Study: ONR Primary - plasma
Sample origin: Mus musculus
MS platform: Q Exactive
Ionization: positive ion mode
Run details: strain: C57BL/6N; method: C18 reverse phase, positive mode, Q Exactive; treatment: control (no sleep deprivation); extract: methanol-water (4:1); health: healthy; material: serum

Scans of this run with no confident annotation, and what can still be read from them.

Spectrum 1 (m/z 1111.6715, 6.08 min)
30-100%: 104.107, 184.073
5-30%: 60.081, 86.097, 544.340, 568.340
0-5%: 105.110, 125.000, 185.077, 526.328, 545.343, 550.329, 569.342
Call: Small ions: 104.107 C5H14NO+, 86.097 C5H12N+, 60.081 C3H10N+. Commonly read as 104.107 (choline), though other structures fit. Formula: undetermined. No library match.

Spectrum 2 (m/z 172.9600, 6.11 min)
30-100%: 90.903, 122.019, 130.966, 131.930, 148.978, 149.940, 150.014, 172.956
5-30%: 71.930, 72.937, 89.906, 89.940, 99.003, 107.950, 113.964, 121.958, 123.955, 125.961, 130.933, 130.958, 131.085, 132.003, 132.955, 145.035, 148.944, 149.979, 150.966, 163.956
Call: Reads as inorganic or metal-containing ion. Estimated probability 0.80.

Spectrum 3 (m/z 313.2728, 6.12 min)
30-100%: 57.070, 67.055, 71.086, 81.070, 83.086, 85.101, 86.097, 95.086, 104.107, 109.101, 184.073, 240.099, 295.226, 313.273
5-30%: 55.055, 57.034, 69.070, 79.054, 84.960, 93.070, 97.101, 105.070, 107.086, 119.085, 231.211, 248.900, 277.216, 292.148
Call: Small ions: 109.101 C8H13+, 107.086 C8H11+, 105.070 C8H9+, 104.107 C5H14NO+, 97.101 C7H13+, 95.086 C7H11+, 93.070 C7H9+, 86.097 C5H12N+, 85.101 C6H13+, 83.086 C6H11+, 81.070 C6H9+, 79.054 C6H7+, 71.086 C5H11+, 69.070 C5H9+, 67.055 C5H7+, 57.070 C4H9+, 57.034 C3H5O+, 55.055 C4H7+. Commonly read as 104.107 (choline), though other structures fit. Formula: undetermined. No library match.

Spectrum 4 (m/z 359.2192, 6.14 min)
30-100%: 359.219 [precursor]
5-30%: 81.070 [C6H9+], 95.086 [C7H11+], 318.240
0-5%: 57.070 [C4H9+], 69.045, 69.070 [C5H9+], 71.086 [C5H11+], 97.101 [C7H13+], 104.107, 109.102 [C8H13+], 177.125 [C10H18NaO+]
Call: Tentative composition C20H32NaO4+. Estimated probability 0.85.
Chance of each structure for C20H32O4 [M+Na]+: 6-heptyl-4-hydroxy-3-octanoylpyran-2-one, CCCCCCCC(=O)c1c(O)cc(CCCCCCC)oc1=O (13%); 4-hydroxy-6-(13-methyl-2-oxotetradecyl)pyran-2-one, CC(C)CCCCCCCCCCC(=O)Cc1cc(O)cc(=O)o1 (7%); other (80%)

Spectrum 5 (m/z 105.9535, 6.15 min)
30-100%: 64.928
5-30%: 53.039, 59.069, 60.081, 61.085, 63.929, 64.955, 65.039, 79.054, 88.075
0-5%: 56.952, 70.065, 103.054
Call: Formula: undetermined. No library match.

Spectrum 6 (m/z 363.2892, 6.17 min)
30-100%: 67.055 [C5H7+], 69.070 [C5H9+], 81.070 [C6H9+], 91.054 [C7H7+], 93.070 [C7H9+], 95.086 [C7H11+], 107.085 [C8H11+], 109.101 [C8H13+], 121.101 [C9H13+], 281.143, 299.152, 363.288 [precursor]
5-30%: 55.055 [C4H7+], 57.034 [C3H5O+], 79.054 [C6H7+], 83.086 [C6H11+], 97.065 [C6H9O+], 97.101 [C7H13+], 105.070 [C8H9+], 117.070 [C9H9+], 119.085 [C9H11+], 131.085 [C10H11+], 133.101 [C10H13+], 135.116 [C10H15+], 147.117 [C11H15+], 163.148 [C12H19+], 322.167, 346.237
Call: Ion C23H39O3+, likely [M+H-H2O]+ of C23H40O4; structure open. Estimated probability 0.74.

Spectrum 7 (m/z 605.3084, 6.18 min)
30-100%: 95.086 [C7H11+], 98.984 [H4O4P+], 155.010 [C3H8O5P+], 271.242 [C20H31+], 289.252 [C20H33O+], 363.290 [C23H39O3+]
5-30%: 67.055 [C5H7+], 79.054 [C6H7+], 81.034 [C5H5O+], 81.070 [C6H9+], 93.070 [C7H9+], 97.101 [C7H13+], 104.107, 105.070 [C8H9+], 107.085 [C8H11+], 109.101 [C8H13+], 119.086 [C9H11+], 121.101 [C9H13+], 131.086 [C10H11+], 133.101 [C10H13+], 135.116 [C10H15+], 147.117 [C11H15+], 149.133 [C11H17+], 159.117 [C12H15+], 161.133 [C12H17+], 163.148 [C12H19+], 177.164 [C13H21+], 187.148 [C14H19+]
Call: Tentative composition C29H50O11P+. Estimated probability 0.71.

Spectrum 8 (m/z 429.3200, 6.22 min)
30-100%: 69.034 [C4H5O+], 69.070 [C5H9+], 81.034 [C5H5O+], 81.070 [C6H9+], 83.049 [C5H7O+], 85.029 [C4H5O2+], 95.086 [C7H11+], 111.044 [C6H7O2+], 129.055 [C6H9O3+], 144.081
5-30%: 55.055 [C4H7+], 57.034 [C3H5O+], 67.055 [C5H7+], 71.049 [C4H7O+], 83.086 [C6H11+], 85.101 [C6H13+], 97.065 [C6H9O+], 97.101 [C7H13+], 99.044 [C5H7O2+], 107.086 [C8H11+], 109.101 [C8H13+], 121.101 [C9H13+], 135.117 [C10H15+], 147.065 [C6H11O4+], 188.071, 217.098, 265.252 [C18H33O+], 411.309
Call: [M+H]+ of C24H44O6; a weak lead is Sorbitan monooleate, CCCCCCCCC=CCCCCCCCC(=O)OCC(O)C1OCC(O)C1O or something close to it. Estimated probability 0.52.
Chance of each structure for C24H44O6 [M+H]+: Sorbitan monooleate, CCCCCCCCC=CCCCCCCCC(=O)OCC(O)C1OCC(O)C1O (38%); CCCCCCCCC=CCCCCCCCC(=O)OC(CO)C1OCC(O)C1O (5%); other (57%)

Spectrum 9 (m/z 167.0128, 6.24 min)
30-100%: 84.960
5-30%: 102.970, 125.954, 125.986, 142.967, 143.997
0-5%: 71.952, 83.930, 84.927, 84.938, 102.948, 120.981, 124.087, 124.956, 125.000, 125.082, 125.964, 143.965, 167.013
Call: Reads as inorganic or metal-containing ion. Estimated probability 0.80.

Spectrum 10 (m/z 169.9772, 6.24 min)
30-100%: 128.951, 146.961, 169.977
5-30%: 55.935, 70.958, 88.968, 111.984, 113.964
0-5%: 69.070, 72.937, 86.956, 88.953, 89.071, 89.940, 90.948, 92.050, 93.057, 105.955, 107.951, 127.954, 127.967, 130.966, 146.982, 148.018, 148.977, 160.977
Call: Reads as inorganic or metal-containing ion. Estimated probability 0.80.

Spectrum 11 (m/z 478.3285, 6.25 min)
30-100%: 86.096 [C5H12N+], 163.015 [C5H8O4P+], 478.329 [precursor]
5-30%: 57.070 [C4H9+], 71.073, 71.086 [C5H11+], 95.086 [C7H11+], 125.000 [C2H6O4P+], 181.026 [C5H10O5P+], 184.073 [C5H15NO4P+], 419.256 [C21H40O6P+ (C3H9N lost)]
0-5%: 55.055, 65.039, 67.055, 69.070, 81.070, 83.086, 85.101 [C6H13+], 87.100, 97.101, 109.101, 123.117, 283.262, 337.275, 420.259
Call: Probably LPC 16:0, C24H50NO7P, as [M+H-H2O]+. Estimated probability 0.82.

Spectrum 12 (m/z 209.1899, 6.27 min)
30-100%: 69.070 [C5H9+], 81.070 [C6H9+], 83.086 [C6H11+], 84.960, 95.086 [C7H11+], 109.101 [C8H13+], 117.959, 135.117 [C10H15+ (C4H10O lost)], 191.179 [C14H23+ (H2O lost)], 209.190 [precursor]
5-30%: 55.055 [C4H7+], 57.070 [C4H9+], 67.055 [C5H7+], 85.963, 93.070 [C7H9+], 97.065 [C6H9O+], 97.101 [C7H13+], 99.080 [C6H11O+], 107.085 [C8H11+], 111.080 [C7H11O+ (C7H14 lost)], 111.117 [C8H15+ (C6H10O lost)], 121.101 [C9H13+ (C5H12O lost)], 123.117 [C9H15+ (C5H10O lost)], 125.986, 135.970, 143.997, 149.133 [C11H17+ (C3H8O lost)], 158.986
Call: Composition C14H25O+; not identified further. Estimated probability 1.00.

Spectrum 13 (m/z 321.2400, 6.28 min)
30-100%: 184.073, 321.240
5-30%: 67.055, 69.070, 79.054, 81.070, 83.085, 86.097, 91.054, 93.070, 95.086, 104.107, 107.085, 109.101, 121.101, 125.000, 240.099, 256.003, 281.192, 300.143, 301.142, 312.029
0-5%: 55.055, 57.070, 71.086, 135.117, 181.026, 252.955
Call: Small ions: 121.101 C9H13+, 109.101 C8H13+, 107.085 C8H11+, 104.107 C5H14NO+, 95.086 C7H11+, 93.070 C7H9+, 91.054 C7H7+, 86.097 C5H12N+, 83.085 C6H11+, 81.070 C6H9+, 79.054 C6H7+, 71.086 C5H11+, 69.070 C5H9+, 67.055 C5H7+, 57.070 C4H9+, 55.055 C4H7+. Commonly read as 104.107 (choline), though other structures fit. Formula: undetermined. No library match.

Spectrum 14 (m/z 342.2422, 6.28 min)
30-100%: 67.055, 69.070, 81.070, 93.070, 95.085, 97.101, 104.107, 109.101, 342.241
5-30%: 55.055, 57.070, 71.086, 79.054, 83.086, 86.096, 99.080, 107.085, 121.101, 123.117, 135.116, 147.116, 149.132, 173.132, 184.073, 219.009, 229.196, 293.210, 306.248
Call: Candidate ion formulas, none certain: C22H32NO2+ (score 0.90, explains 100%). If C22H32NO2+: fragments: 173.132 C13H17+, 149.132 C11H17+, 147.116 C11H15+, 135.116 C10H15+, 123.117 C9H15+, 121.101 C9H13+, 109.101 C8H13+, 107.085 C8H11+, 104.107 C5H14NO+, 99.080 C6H11O+, 97.101 C7H13+, 95.085 C7H11+, 93.070 C7H9+, 86.096 C5H12N+, 83.086 C6H11+, 81.070 C6H9+, 79.054 C6H7+, 71.086 C5H11+, 69.070 C5H9+, 67.055 C5H7+, 57.070 C4H9+, 55.055 C4H7+. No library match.

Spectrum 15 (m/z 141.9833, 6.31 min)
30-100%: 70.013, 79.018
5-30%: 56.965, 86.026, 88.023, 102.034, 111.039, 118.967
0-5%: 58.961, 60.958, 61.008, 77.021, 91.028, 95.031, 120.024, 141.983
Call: Small ions: 79.018 C5H3O+. Formula: undetermined. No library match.

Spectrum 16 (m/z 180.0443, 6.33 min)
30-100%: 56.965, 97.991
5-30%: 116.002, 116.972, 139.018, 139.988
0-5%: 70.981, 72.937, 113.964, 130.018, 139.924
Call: Reads as calcium adduct ion (CaC6H10N3O+). Estimated probability 0.94.

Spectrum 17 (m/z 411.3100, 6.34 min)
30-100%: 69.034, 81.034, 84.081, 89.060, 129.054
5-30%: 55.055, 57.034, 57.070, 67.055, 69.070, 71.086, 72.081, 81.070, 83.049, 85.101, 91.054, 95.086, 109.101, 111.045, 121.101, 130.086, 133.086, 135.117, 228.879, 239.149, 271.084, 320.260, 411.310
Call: Small ions: 135.117 C10H15+, 133.086 C6H13O3+, 130.086 C6H12NO2+, 121.101 C9H13+, 109.101 C8H13+, 95.086 C7H11+, 91.054 C7H7+, 89.060 C4H9O2+, 85.101 C6H13+, 84.081 C5H10N+, 83.049 C5H7O+, 81.070 C6H9+, 81.034 C5H5O+, 72.081 C4H10N+, 71.086 C5H11+, 69.070 C5H9+, 69.034 C4H5O+, 67.055 C5H7+, 57.070 C4H9+, 57.034 C3H5O+, 55.055 C4H7+. Commonly read as 133.086 (polyethylene glycol unit), 91.054 (benzyl or tropylium), 89.060 (polyethylene glycol unit), though other structures fit. Formula: undetermined. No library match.

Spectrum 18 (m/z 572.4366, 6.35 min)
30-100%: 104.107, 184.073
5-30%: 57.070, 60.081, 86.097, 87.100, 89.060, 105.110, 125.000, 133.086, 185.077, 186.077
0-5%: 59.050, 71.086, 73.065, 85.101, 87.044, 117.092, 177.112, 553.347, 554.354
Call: Small ions: 133.086 C6H13O3+, 104.107 C5H14NO+, 89.060 C4H9O2+, 86.097 C5H12N+, 60.081 C3H10N+, 57.070 C4H9+. Commonly read as 104.107 (choline), 89.060 (polyethylene glycol unit), though other structures fit. Formula: undetermined. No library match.

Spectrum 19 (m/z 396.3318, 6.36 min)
30-100%: 89.060 [C4H9O2+], 133.086 [C6H13O3+]
5-30%: 57.070 [C4H9+], 71.086 [C5H11+], 85.101 [C6H13+], 177.112 [C8H17O4+], 229.216, 239.149 [C10H23O6+], 379.306 [C20H43O6+ (NH3 lost)]
0-5%: 73.065 [C4H9O+], 83.086, 87.044, 90.063, 97.101, 99.117, 107.070, 117.091, 130.086, 134.089, 141.164, 151.097, 185.189, 195.123, 221.139, 240.152, 273.242, 335.279, 380.308
Call: [M+NH4]+ of C20H42O6; a weak lead is 2-[2-[2-[2-(2-decoxyethoxy)ethoxy]ethoxy]ethoxy]ethanol, CCCCCCCCCCOCCOCCOCCOCCOCCO or something close to it. Likely class: Organooxygen compounds. Estimated probability 0.53.
Chance of each structure for C20H42O6 [M+NH4]+: 2-[2-[2-[2-(2-decoxyethoxy)ethoxy]ethoxy]ethoxy]ethanol, CCCCCCCCCCOCCOCCOCCOCCOCCO (53%); CCCCC(C)CCCCOCCOCCOCCOCCOCCO (6%); CCCCCCC(C)CCOCCOCCOCCOCCOCCO (5%); CC(C)CCCCCCCOCCOCCOCCOCCOCCO (4%); CCCCCC(C)CCCOCCOCCOCCOCCOCCO (4%); other (28%)
